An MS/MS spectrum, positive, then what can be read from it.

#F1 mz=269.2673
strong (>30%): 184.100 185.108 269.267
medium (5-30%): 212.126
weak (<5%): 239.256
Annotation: Composition C17H34NO+; not identified further. The selected precursor is its M+1 isotope peak. The spectrum may be mixed. Elutes at 1.0 min. CE 30.

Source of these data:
Species: Arabidopsis thaliana
MS platform: Thermo Q Exactive HF hybrid Orbitrap
Sample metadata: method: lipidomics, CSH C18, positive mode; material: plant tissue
Title: Arabidopsis Nit1 knockout metabolomics
